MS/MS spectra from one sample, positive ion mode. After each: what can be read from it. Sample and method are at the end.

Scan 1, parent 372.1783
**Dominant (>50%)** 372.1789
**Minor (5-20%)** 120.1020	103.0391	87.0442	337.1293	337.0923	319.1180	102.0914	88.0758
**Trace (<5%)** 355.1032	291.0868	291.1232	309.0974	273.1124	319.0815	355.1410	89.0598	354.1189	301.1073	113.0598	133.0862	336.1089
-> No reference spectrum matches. No formula scored well. Small ions: 120.1020 C5H14NO2+, 103.0391 C4H7O3+, 87.0442 C4H7O2+. Retention time: 3.0 min.

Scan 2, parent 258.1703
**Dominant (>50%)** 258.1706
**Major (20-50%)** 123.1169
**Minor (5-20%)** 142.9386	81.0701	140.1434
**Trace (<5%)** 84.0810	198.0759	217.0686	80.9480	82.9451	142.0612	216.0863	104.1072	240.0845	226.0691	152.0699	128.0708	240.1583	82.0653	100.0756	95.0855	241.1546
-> Peaks explained: 123.1169 C9H15+, 81.0701 C6H9+. Ion formula probably C13H24NO4+. Retention time: 0.8 min.

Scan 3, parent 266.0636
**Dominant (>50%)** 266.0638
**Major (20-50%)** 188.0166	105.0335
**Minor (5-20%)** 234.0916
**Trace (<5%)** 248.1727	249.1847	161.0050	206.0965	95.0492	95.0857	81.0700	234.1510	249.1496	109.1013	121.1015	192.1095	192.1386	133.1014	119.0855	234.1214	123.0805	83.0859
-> Likely formula C16H11NOS ([M+H]+, ion C16H12NOS+). Retention time: 9.7 min.

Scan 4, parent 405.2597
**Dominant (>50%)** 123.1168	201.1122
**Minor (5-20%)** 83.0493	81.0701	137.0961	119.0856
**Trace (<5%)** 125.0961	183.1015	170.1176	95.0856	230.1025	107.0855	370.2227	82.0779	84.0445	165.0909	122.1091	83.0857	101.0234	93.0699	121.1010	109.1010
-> Ion formula probably C19H37N2O7+. Another ion of the same compound would help confirm this. Retention time: 9.0 min.

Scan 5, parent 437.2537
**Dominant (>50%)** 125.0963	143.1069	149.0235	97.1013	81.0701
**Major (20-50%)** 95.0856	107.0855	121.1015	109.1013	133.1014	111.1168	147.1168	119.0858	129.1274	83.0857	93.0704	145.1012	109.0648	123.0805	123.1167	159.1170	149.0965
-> Assigned ions: 149.0235 C8H5O3+, 143.1069 C8H15O2+, 125.0963 C8H13O+. Likely formula C24H36O7 ([M+H]+, ion C24H37O7+). Retention time: 9.9 min.

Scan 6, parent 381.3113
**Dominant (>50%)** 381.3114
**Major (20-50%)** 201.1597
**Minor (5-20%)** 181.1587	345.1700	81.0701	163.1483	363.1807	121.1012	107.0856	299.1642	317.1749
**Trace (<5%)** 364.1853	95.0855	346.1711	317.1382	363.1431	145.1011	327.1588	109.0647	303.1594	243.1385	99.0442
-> Ion formula probably C22H41N2O3+. Retention time: 6.2 min.

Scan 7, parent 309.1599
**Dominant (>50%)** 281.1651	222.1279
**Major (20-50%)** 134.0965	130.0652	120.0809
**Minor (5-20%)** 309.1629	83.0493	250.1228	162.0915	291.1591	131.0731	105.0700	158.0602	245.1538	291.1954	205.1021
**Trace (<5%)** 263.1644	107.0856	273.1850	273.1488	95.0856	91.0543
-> Fragment formulas: 281.1651 C18H21N2O+, 222.1279 C16H16N+, 134.0965 C9H12N+. Likely formula C19H20N2O2 ([M+H]+, ion C19H21N2O2+). Retention time: 7.7 min.

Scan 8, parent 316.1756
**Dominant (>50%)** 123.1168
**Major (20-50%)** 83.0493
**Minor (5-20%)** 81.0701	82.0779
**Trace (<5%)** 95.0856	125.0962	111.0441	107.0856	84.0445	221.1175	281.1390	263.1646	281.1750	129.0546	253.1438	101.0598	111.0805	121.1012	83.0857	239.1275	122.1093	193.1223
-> Likely formula C15H22O6 ([M+NH4]+, ion C15H26NO6+). Retention time: 7.0 min.

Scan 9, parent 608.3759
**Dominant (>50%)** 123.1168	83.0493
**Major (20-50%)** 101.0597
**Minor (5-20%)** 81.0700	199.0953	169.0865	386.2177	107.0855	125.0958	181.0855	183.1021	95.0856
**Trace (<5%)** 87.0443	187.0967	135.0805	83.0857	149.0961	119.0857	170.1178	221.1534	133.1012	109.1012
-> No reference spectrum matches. No formula scored well. Small ions: 123.1168 C9H15+, 101.0597 C5H9O2+, 83.0493 C5H7O+. Retention time: 9.8 min.

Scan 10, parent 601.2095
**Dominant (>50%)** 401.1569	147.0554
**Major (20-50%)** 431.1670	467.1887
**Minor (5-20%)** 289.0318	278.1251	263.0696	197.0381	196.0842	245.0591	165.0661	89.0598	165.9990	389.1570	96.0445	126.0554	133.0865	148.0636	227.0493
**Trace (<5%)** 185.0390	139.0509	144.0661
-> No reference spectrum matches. No formula scored well. Small ions: 126.0554 C6H8NO2+, 96.0445 C5H6NO+, 89.0598 C4H9O2+. Retention time: 6.7 min.

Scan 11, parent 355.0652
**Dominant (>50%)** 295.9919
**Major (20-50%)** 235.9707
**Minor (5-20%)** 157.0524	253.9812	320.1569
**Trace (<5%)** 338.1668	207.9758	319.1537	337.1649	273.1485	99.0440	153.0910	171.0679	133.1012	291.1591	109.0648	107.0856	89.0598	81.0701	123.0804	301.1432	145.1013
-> Ion formula probably C15H20BrN2O3+. Retention time: 5.8 min.

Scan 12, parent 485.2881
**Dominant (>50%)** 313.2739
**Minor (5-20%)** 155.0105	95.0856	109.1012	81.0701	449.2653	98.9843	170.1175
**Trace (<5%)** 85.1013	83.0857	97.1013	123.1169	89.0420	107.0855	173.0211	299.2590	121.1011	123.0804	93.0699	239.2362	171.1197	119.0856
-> Tentatively the lipid LPG 16:0 (C22H45O9P, [M+H]+). Retention time: 10.0 min.

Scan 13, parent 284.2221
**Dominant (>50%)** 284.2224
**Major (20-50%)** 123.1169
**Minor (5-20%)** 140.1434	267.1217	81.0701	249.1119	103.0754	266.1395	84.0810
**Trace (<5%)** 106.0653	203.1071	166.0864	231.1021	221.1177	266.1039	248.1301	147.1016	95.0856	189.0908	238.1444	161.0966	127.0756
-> Fragment formulas: 140.1434 C9H18N+, 123.1169 C9H15+, 81.0701 C6H9+. Ion formula probably C16H30NO3+. Retention time: 4.2 min.

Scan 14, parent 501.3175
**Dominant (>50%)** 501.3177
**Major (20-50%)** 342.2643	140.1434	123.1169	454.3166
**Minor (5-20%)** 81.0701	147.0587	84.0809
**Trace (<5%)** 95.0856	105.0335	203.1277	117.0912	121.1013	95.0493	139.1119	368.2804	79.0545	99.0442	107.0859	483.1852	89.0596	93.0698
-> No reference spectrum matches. Tentative formulas, best first: C25H45N2O8+ (score 0.59, explains 91%). Under C25H45N2O8+: assigned ions: 342.2643 C19H36NO4+, 140.1434 C9H18N+, 123.1169 C9H15+, 81.0701 C6H9+. Retention time: 7.7 min.

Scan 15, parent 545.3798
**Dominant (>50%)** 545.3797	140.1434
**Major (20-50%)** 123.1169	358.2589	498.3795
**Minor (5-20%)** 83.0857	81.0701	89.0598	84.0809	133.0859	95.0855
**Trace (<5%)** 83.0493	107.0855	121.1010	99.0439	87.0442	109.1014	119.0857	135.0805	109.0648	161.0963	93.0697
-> Assigned ions: 358.2589 C19H36NO5+, 140.1434 C9H18N+, 123.1169 C9H15+, 83.0857 C6H11+. Tentatively CC1(C)CC(OC(=O)CCCCCCCCC(=O)OC2CC(C)(C)N(OO)C(C)(C)C2)CC(C)(C)N1OO or a related isomer (C28H52N2O8, [M+H]+). Retention time: 7.1 min.
Possible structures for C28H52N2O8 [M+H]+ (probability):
- 14% CC1(C)CC(OC(=O)CCCCCCCCC(=O)OC2CC(C)(C)N(OO)C(C)(C)C2)CC(C)(C)N1OO
- 4% CC1(C)CC(C(CCCCCCCC(=O)O)(C(=O)O)C2CC(C)(C)N(OO)C(C)(C)C2)CC(C)(C)N1OO
- 82% something else

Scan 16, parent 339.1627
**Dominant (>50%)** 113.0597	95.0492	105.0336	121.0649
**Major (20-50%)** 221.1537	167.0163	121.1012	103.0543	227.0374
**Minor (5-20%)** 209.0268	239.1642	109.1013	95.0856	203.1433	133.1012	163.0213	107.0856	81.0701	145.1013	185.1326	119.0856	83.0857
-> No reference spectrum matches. Tentative formulas, best first: C18H27O4S+ (score 0.87, explains 100%). If right, neutral C18H26O4S, [M+H]+. Small ions: 121.0649 C8H9O+, 113.0597 C6H9O2+, 95.0492 C6H7O+. Retention time: 10.2 min.

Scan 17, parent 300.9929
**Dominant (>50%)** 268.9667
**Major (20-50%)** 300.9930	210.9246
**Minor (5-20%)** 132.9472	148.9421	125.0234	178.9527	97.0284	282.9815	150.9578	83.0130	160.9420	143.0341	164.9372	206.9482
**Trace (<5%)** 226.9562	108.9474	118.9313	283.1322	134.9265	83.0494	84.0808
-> Reads as inorganic or metal-containing ion. Retention time: 1.0 min.

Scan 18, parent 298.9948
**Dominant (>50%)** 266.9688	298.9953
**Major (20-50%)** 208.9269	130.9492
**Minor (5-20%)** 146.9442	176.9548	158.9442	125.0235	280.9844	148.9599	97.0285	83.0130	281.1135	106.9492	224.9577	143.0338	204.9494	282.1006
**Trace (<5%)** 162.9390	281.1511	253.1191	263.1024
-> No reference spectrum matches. Tentative formulas, best first: C11H8O8P+ (score 0.15, explains 37%). Precursor loses H2O to 280.9844, CH4O to 266.9688. Small ions: 125.0235 C6H5O3+, 97.0285 C5H5O2+, 83.0130 C4H3O2+. Retention time: 1.0 min.

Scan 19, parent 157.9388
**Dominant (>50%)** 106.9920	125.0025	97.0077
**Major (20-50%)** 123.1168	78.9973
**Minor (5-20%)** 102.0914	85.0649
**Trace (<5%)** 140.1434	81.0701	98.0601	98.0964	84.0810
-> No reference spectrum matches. No formula scored well. Retention time: 0.7 min.

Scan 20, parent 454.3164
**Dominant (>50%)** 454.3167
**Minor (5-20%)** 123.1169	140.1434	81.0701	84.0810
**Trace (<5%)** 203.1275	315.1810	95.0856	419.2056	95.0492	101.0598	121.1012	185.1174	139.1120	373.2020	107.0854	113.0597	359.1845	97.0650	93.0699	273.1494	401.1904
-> Fragments: 315.1810 C16H27O6+, 203.1275 C10H19O4+, 140.1434 C9H18N+, 123.1169 C9H15+, 84.0810 C5H10N+, 81.0701 C6H9+. Ion formula probably C25H44NO6+. Retention time: 8.1 min.

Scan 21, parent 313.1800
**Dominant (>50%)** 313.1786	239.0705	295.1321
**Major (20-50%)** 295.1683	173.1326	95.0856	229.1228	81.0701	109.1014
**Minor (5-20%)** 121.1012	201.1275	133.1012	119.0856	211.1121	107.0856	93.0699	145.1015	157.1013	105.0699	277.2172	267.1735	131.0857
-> Peaks explained: 229.1228 C15H17O2+, 173.1326 C13H17+, 95.0856 C7H11+, 81.0701 C6H9+. Composition C20H25O3+; not identified further. Retention time: 9.9 min.

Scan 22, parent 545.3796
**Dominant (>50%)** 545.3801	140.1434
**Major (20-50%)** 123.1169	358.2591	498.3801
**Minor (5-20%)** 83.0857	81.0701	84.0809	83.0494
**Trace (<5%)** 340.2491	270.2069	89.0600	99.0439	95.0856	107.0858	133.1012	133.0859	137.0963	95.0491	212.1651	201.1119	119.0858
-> Tentatively CC1(C)CC(OC(=O)CCCCCCCCC(=O)OC2CC(C)(C)N(OO)C(C)(C)C2)CC(C)(C)N1OO or a related isomer (C28H52N2O8, [M+H]+). Retention time: 6.7 min.
Possible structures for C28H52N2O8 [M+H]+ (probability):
- 14% CC1(C)CC(OC(=O)CCCCCCCCC(=O)OC2CC(C)(C)N(OO)C(C)(C)C2)CC(C)(C)N1OO
- 4% CC1(C)CC(C(CCCCCCCC(=O)O)(C(=O)O)C2CC(C)(C)N(OO)C(C)(C)C2)CC(C)(C)N1OO
- 82% something else

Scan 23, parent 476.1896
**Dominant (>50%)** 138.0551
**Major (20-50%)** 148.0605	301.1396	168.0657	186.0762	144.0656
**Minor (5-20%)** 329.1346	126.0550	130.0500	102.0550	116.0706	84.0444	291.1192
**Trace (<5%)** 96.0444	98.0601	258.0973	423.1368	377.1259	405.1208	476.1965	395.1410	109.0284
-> Main product ions: 301.1396 C13H21N2O6+, 148.0605 C5H10NO4+, 138.0551 C7H8NO2+. Tentatively (anNAM)-Ae, CC(=O)NC1C2OCC(O2)C(O)C1OC(C)C(=O)NC(C)C(=O)NC(CCC(=O)O)C(=O)O or a related isomer (C19H29N3O11, [M+H]+). Likely class: Carboxylic acids and derivatives. Retention time: 2.8 min.
Possible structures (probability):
- 56% (anNAM)-Ae, CC(=O)NC1C2OCC(O2)C(O)C1OC(C)C(=O)NC(C)C(=O)NC(CCC(=O)O)C(=O)O as [M+H]+
- 16% CC(=O)NC1C(O)OC(CO)C(O)C1OC(C)C(=O)NC(C)C(=O)NC(CCC(=O)O)C(=O)O as [M+H-H2O]+
- 28% something else

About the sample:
Source given for the study: environmental samples
Acquired on: Q Exactive
Study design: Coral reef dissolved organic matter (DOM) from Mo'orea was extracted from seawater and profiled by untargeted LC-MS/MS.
Setting: coral reef, Mo'orea
Material: seawater DOM (PPL extract)
Method: Q Exactive LC-MS/MS, PPL extract
Study: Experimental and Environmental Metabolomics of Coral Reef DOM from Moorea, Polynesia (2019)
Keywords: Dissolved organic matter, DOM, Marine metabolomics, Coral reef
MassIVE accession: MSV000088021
